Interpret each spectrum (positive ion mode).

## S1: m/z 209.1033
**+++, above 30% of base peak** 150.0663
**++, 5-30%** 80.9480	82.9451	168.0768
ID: Best ion formula, uncertain: C9H13N4O2+. Confidence 0.63. Retention time: 7.7 min.

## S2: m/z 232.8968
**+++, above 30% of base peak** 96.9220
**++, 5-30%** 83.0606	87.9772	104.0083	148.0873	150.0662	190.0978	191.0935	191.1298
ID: Reads as salt cluster ion (C2O2ClF3Na2K+). Confidence 0.95. Retention time: 7.7 min.

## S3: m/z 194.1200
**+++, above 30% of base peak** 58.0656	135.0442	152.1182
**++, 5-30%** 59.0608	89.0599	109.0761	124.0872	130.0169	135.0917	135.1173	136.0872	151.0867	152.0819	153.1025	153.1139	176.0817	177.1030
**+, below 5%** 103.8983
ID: Low-mass fragments fit 89.0599 C4H9O2+, 58.0656 C3H8N+. Retention time: 7.7 min.

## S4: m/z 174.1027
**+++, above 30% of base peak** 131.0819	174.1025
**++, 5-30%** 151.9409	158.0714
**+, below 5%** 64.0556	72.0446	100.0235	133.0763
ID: Peaks explained: 158.0714 C9H8N3+, 133.0763 C8H9N2+. Best ion formula, uncertain: C10H12N3+. Retention time: 7.8 min.

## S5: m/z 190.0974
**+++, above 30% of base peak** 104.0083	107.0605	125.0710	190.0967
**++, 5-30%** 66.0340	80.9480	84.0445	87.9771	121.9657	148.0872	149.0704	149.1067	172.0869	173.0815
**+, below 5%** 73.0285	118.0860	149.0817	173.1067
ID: Mass differences fit H2O to 172.0869, C2H2O to 148.0872. Best ion formula, uncertain: C10H12N3O+. Confidence 0.66. Retention time: 7.8 min.
Structure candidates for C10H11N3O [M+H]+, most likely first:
  Cc1cc(C)n2c(=O)cc(C)nc2n1 (in silico), p=11%
  other, p=89%

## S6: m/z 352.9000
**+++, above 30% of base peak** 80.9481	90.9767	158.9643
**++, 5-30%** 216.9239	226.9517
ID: Reads as inorganic or metal-containing ion. Confidence 0.80. Retention time: 7.8 min.

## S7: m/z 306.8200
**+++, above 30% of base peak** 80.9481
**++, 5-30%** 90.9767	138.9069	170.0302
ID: Reads as inorganic or metal-containing ion. Confidence 0.80. Retention time: 7.9 min.

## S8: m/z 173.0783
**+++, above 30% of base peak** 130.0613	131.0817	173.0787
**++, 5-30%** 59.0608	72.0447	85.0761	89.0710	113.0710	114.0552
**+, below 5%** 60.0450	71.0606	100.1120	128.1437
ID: Low-mass fragments fit 114.0552 C5H8NO2+, 113.0710 C5H9N2O+. Retention time: 7.9 min.

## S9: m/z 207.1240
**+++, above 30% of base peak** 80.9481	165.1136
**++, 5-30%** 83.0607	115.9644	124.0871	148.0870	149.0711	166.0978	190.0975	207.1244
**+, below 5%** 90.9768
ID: Mass differences fit C2H2O to 165.1136. Fragment formulas: 166.0978 C8H12N3O+, 165.1136 C8H13N4+. The ion is C10H15N4O+. Some main peaks are unassigned, so the spectrum may be mixed. Retention time: 7.9 min.

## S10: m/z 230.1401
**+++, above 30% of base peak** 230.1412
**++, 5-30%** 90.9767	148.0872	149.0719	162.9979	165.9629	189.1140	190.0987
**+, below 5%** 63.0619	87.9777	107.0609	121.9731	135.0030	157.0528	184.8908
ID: Best ion formula, uncertain: C12H16N5+. A better scan would help confirm this. Retention time: 7.9 min.

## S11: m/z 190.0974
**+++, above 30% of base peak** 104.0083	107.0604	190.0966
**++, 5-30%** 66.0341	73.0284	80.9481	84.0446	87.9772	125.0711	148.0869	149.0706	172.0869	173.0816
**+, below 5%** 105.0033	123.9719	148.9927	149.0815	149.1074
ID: Mass differences fit H2O to 172.0869, C2H2O to 148.0869. Peaks explained: 125.0711 C6H9N2O+, 107.0604 C6H7N2+, 84.0446 C4H6NO+. Best ion formula, uncertain: C10H12N3O+. Confidence 0.66. Retention time: 7.9 min.
Structure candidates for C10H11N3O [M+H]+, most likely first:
  Cc1cc(C)n2c(=O)cc(C)nc2n1 (in silico), p=11%
  other, p=89%

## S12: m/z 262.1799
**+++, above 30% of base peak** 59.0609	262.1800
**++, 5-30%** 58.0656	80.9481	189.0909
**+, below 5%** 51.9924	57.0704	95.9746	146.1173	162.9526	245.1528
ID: The ion is C16H24NO2+. A better scan would help confirm this. Retention time: 7.9 min.

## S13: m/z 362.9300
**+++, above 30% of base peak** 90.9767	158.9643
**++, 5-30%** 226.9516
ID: Reads as salt cluster ion (C2H9O10SNa6+). Confidence 0.97. Retention time: 8.0 min.

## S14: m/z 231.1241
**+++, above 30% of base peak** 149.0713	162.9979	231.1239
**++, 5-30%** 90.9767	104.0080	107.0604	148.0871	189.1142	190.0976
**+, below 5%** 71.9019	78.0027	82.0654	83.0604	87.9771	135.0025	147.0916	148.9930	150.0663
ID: Mass differences fit C2H2O to 189.1142. The ion is C12H15N4O+. A better scan would help confirm this. Confidence 0.97. Retention time: 8.0 min.

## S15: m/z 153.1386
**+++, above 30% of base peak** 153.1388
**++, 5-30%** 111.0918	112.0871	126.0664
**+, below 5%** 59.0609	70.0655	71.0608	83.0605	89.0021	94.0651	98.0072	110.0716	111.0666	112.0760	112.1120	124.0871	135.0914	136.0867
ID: Mass differences fit C3H6 to 111.0918, C3H9N to 94.0651. Main product ions: 111.0918 C6H11N2+, 59.0609 C2H7N2+. Best ion formula, uncertain: C9H17N2+. Retention time: 8.0 min.

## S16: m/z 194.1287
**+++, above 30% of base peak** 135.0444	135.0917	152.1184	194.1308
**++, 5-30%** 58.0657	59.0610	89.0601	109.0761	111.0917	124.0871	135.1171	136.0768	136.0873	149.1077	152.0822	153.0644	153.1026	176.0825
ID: Mass differences fit C2H2O to 152.1184, C3H6 to 152.0822, CH3NO to 149.1077. Ion C10H16N3O+, likely [M+H]+ of C10H15N3O; structure open. A better scan would help confirm this. Confidence 0.78. Retention time: 8.0 min.

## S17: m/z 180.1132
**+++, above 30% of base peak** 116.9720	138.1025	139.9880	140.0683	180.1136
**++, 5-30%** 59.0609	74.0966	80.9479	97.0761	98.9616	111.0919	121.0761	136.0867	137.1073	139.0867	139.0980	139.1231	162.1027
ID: Mass differences fit H2O to 162.1027, C2H2O to 138.1025. Main product ions: 139.0867 C7H11N2O+, 138.1025 C7H12N3+. Ion C9H14N3O+, likely [M+H]+ of C9H13N3O; structure open. Retention time: 8.0 min.

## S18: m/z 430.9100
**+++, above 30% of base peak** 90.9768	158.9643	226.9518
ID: Reads as inorganic or metal-containing ion. Confidence 0.80. Retention time: 8.0 min.

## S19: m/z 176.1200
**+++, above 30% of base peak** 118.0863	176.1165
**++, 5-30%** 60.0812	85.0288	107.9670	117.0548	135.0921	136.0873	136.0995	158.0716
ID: Reads as inorganic or metal-containing ion. A better scan would help confirm this. Confidence 0.71. Retention time: 8.0 min.

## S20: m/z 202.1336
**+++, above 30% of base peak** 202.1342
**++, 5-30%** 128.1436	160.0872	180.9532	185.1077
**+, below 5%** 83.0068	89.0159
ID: Mass differences fit NH3 to 185.1077, C3H6 to 160.0872. Fragment formulas: 185.1077 C12H13N2+, 160.0872 C9H10N3+. Best ion formula, uncertain: C12H16N3+. Retention time: 8.1 min.

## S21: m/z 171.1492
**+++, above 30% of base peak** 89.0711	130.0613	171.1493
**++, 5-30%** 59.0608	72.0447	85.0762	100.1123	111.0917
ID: Fragment formulas: 111.0917 C6H11N2+, 89.0711 C3H9N2O+, 72.0447 C3H6NO+. Ion C9H19N2O+, likely [M+H]+ of C9H18N2O; structure open. Retention time: 8.1 min.

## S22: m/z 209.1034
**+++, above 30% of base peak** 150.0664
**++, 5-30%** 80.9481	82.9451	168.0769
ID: Peaks explained: 168.0769 C7H10N3O2+, 150.0664 C7H8N3O+. Best ion formula, uncertain: C9H13N4O2+. Confidence 0.63. Retention time: 8.1 min.

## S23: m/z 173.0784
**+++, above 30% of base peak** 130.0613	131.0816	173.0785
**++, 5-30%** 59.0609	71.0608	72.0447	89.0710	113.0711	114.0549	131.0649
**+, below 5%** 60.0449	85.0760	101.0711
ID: Low-mass fragments fit 114.0549 C5H8NO2+, 113.0711 C5H9N2O+, 71.0608 C3H7N2+. Retention time: 8.1 min.

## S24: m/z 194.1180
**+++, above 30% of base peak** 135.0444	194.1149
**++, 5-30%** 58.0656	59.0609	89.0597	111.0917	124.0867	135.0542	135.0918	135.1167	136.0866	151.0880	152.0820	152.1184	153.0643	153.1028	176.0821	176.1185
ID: Mass differences fit C3H9N to 135.0444. Low-mass fragments fit 135.0918 C8H11N2+, 89.0597 C4H9O2+, 58.0656 C3H8N+. Possible markers: 89.0597 (polyethylene glycol unit). Retention time: 8.1 min.

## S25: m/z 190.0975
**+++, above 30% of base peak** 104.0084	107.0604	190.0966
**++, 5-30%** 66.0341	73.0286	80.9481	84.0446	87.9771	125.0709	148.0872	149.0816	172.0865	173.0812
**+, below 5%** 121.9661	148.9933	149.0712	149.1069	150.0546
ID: Mass differences fit H2O to 172.0865, C2H2O to 148.0872. Fragment formulas: 172.0865 C10H10N3+, 148.0872 C8H10N3+, 125.0709 C6H9N2O+, 107.0604 C6H7N2+, 84.0446 C4H6NO+, 66.0341 C4H4N+. Best ion formula, uncertain: C10H12N3O+. Confidence 0.66. Retention time: 8.1 min.
Structure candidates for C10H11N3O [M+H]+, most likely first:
  Cc1cc(C)n2c(=O)cc(C)nc2n1 (in silico), p=11%
  other, p=89%

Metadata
Source given for the study: environmental samples
MS platform: Q Exactive
Preparation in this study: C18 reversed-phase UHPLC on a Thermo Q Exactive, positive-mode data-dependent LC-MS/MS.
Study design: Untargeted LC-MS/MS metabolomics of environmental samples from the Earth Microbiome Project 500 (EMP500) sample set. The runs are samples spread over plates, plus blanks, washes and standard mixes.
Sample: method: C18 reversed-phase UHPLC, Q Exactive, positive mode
Project: EMP 500 Metabolomics
Repository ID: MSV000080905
